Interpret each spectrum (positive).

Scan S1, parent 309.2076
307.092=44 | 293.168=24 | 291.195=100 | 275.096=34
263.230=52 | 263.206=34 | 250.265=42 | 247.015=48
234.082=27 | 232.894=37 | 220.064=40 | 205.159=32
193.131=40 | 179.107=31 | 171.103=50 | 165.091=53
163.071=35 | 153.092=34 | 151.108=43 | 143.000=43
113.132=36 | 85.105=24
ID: Ion formula probably C18H29O4+. This scan alone may not settle the call. Much of the strong signal is not assigned to this ion. Observed at 6.0 min.

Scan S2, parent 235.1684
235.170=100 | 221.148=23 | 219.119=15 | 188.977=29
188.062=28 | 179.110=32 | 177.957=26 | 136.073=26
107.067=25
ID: Ion formula probably C15H23O2+. This scan alone may not settle the call. Much of the strong signal is not assigned to this ion. Observed at 6.1 min.

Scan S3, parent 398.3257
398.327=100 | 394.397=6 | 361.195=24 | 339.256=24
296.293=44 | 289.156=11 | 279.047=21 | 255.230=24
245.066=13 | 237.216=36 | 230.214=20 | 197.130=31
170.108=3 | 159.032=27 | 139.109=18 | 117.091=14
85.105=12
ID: Ion formula probably C23H44NO4+. This scan alone may not settle the call. Observed at 6.1 min.

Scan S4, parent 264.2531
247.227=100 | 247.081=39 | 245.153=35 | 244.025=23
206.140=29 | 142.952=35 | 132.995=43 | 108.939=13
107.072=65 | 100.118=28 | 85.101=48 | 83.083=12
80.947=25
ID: Ion formula probably C14H34NO3+. Much of the strong signal is not assigned to this ion. Observed at 6.1 min.

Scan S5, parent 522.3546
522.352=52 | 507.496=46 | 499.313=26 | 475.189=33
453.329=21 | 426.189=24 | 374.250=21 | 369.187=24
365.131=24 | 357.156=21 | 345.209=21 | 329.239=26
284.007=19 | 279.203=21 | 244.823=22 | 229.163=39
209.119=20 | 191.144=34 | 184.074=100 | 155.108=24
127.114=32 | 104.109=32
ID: The ion is C26H53NO7P+. This scan alone may not settle the call. Much of the strong signal is not assigned to this ion. Observed at 6.1 min.

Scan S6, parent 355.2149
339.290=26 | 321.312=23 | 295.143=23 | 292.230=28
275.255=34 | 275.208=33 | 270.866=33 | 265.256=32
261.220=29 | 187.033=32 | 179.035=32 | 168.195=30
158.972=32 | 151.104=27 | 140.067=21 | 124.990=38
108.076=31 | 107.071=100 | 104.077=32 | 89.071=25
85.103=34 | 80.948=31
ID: Ion formula probably C16H35O6S+. This scan alone may not settle the call. Much of the strong signal is not assigned to this ion. Observed at 6.2 min.

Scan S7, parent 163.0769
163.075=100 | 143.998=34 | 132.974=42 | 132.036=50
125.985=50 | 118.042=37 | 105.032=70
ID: Ion formula probably C10H11O2+. This scan alone may not settle the call. Observed at 6.2 min.

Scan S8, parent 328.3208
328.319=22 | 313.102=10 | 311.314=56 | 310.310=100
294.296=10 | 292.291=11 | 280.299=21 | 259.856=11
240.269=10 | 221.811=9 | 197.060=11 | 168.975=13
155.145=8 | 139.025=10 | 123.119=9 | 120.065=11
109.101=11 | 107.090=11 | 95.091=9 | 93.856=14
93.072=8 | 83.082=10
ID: Ion C20H42NO2+, likely [M+H]+ of C20H41NO2; structure open. Observed at 6.2 min.

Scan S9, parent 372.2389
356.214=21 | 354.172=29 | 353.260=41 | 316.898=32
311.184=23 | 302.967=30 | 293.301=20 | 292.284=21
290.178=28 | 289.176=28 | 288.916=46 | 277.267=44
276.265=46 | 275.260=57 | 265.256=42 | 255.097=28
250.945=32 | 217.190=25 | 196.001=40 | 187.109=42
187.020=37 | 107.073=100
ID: Ion formula probably C16H38NO6S+. This scan alone may not settle the call. Observed at 6.2 min.

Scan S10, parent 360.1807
345.158=3 | 285.261=3 | 281.103=3 | 275.905=3
236.207=3 | 222.122=3 | 167.000=3 | 165.078=3
164.078=15 | 163.111=4 | 163.076=100 = C10H11O2+ | 150.989=3
149.024=4 = C8H5O3+ | 148.988=19 | 137.146=3 | 135.124=3
128.954=3 | 124.080=4 | 109.072=3 | 105.054=3
105.033=24 = C7H5O+ | 78.042=3
ID: [M+NH4]+ of C20H22O5; probably Di(propylene glycol) dibenzoate, CC(COCC(C)OC(=O)c1ccccc1)OC(=O)c1ccccc1 or a near isomer. Class: Benzene and substituted derivatives. This scan alone may not settle the call. (p = 0.79). Observed at 6.2 min.
Structure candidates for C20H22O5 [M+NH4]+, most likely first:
- Di(propylene glycol) dibenzoate, CC(COCC(C)OC(=O)c1ccccc1)OC(=O)c1ccccc1: 0.46
- 2-(2-benzoyloxypropoxy)propyl benzoate, CC(COC(=O)c1ccccc1)OCC(C)OC(=O)c1ccccc1: 0.19
- 2-(1-benzoyloxypropan-2-yloxy)propyl benzoate, CC(COC(=O)c1ccccc1)OC(C)COC(=O)c1ccccc1: 0.09
- 3-(3-benzoyloxypropoxy)propyl benzoate, O=C(OCCCOCCCOC(=O)c1ccccc1)c1ccccc1: 0.08
- something else: 0.18

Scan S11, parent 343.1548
283.207=1 | 165.082=2 | 164.079=10 | 163.076=100 = C10H11O2+
162.977=2 | 161.092=1 | 138.126=1 | 127.851=1
116.016=1 | 106.036=2 | 105.034=25 = C7H5O+ | 95.048=1
94.039=1 | 91.055=1 | 77.040=1
ID: Tentatively Di(propylene glycol) dibenzoate, CC(COCC(C)OC(=O)c1ccccc1)OC(=O)c1ccccc1 (C20H22O5, [M+H]+). Class: Benzene and substituted derivatives. (p = 0.61). Observed at 6.3 min.
Structure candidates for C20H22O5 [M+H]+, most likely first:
- Di(propylene glycol) dibenzoate, CC(COCC(C)OC(=O)c1ccccc1)OC(=O)c1ccccc1: 0.61
- 2-(2-benzoyloxypropoxy)propyl benzoate, CC(COC(=O)c1ccccc1)OCC(C)OC(=O)c1ccccc1: 0.11
- 3-(3-benzoyloxypropoxy)propyl benzoate, O=C(OCCCOCCCOC(=O)c1ccccc1)c1ccccc1: 0.10
- 2-(1-benzoyloxypropan-2-yloxy)propyl benzoate, CC(COC(=O)c1ccccc1)OC(C)COC(=O)c1ccccc1: 0.09
- something else: 0.09

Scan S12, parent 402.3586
402.358=88 = C23H48NO4+ precursor | 400.338=15 | 384.854=9 | 313.218=10
301.146=8 | 286.983=9 | 285.273=7 | 284.269=19
283.265=100 = C18H35O2+ | 279.991=7 | 264.967=9 | 253.177=10
224.880=7 | 189.122=10 | 179.187=13 | 172.946=8
164.078=9 | 163.075=8 | 144.102=8 = C7H14NO2+ | 109.103=9
87.042=7 | 85.030=11
ID: Ion formula probably C23H48NO4+. (p = 0.58). Observed at 6.3 min.

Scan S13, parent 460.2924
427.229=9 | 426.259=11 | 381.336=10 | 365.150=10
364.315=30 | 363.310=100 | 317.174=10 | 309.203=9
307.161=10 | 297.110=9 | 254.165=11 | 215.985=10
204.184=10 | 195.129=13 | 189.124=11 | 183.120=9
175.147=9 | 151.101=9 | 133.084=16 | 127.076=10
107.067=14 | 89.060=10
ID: The ion is C20H46NO8S+. This scan alone may not settle the call. Observed at 6.4 min.

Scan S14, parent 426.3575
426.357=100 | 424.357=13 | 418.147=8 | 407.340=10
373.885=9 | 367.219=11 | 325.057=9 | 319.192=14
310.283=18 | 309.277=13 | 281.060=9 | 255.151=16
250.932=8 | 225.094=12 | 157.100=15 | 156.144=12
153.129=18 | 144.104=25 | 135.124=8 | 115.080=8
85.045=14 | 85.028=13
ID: Ion formula probably C25H48NO4+. Observed at 6.5 min.

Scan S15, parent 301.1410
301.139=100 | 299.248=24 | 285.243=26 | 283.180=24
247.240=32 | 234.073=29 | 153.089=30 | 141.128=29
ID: Ion formula probably C16H22NaO4+. This scan alone may not settle the call. Observed at 6.6 min.

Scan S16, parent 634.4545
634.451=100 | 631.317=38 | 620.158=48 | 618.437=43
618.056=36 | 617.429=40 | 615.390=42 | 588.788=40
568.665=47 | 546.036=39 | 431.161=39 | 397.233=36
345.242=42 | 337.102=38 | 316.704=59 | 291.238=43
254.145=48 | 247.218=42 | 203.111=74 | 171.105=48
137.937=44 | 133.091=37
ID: The ion is C33H64NO10+. This scan alone may not settle the call. Much of the strong signal is not assigned to this ion. Observed at 6.6 min.

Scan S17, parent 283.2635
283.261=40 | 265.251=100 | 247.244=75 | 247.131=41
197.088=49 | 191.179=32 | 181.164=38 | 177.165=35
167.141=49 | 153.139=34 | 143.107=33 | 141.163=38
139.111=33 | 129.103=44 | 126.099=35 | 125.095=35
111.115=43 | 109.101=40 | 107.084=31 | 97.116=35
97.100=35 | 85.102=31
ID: Mass differences fit H2O to 265.251, 2 H2O to 247.244. Small ions: 141.163 C10H21+, 97.100 C7H13+, 85.102 C6H13+. No confident formula. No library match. Observed at 6.6 min.

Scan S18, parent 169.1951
132.887=27 | 131.926=32 | 129.045=15 | 127.148=27 = C9H19+ loss of C3H6
125.969=4 | 113.132=41 = C8H17+ loss of C4H8 | 99.115=49 | 97.102=12 = C7H13+ loss of C5H12
86.104=28 | 85.102=100 = C6H13+ loss of C6H12
ID: Ion formula probably C12H25+. (p = 0.74). Observed at 6.7 min.

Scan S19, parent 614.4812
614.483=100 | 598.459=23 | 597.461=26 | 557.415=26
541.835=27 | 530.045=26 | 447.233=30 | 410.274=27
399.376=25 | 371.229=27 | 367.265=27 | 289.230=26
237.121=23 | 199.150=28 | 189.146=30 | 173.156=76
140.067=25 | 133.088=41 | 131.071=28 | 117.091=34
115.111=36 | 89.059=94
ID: The ion is C31H68NO10+. This scan alone may not settle the call. Much of the strong signal is not assigned to this ion. Observed at 6.8 min.

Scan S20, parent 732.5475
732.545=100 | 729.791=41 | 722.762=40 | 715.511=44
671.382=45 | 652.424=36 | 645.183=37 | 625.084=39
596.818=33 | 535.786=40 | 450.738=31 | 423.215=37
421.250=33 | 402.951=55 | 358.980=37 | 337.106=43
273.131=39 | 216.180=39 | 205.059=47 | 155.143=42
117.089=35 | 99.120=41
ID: Ion formula probably C36H78NO13+. This scan alone may not settle the call. Much of the strong signal is not assigned to this ion. Observed at 6.8 min.

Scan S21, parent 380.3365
365.318=4 | 364.314=19 | 363.401=3 | 363.312=100 = C20H43O5+ loss of NH3
357.385=2 | 329.401=3 | 315.177=3 | 301.272=3
286.014=3 | 257.248=3 | 220.959=3 | 205.196=3
196.133=3 | 195.122=35 = C8H19O5+ | 177.114=6 | 174.020=2
169.198=8 | 134.090=3 | 133.085=21 | 113.135=3
89.061=15 | 85.100=3
ID: [M+NH4]+ of C20H42O5; probably 3,6,9,12-Tetraoxatetracosan-1-ol, CCCCCCCCCCCCOCCOCCOCCOCCO or a near isomer. Class: Organooxygen compounds. (p = 0.81). Observed at 6.9 min.
Structure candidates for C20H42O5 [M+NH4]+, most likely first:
- 3,6,9,12-Tetraoxatetracosan-1-ol, CCCCCCCCCCCCOCCOCCOCCOCCO: 0.81
- something else: 0.19

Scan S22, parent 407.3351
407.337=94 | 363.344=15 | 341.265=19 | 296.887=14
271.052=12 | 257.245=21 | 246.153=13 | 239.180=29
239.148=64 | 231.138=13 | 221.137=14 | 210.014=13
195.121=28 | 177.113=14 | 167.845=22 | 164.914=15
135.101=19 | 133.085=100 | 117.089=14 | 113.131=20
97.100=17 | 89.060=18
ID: Tentatively Laureth-5, CCCCCCCCCCCCOCCOCCOCCOCCOCCO or a related isomer (C22H46O6, [M+H]+). Observed at 6.9 min.

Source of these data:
Sample origin: Homo sapiens
Mass spectrometer: maXis
This injection: clinical group: healthy; treatment: personal products resumed; method: C18 positive ESI, maXis Q-TOF; material: skin swab, Armpit; time: week 8
Study: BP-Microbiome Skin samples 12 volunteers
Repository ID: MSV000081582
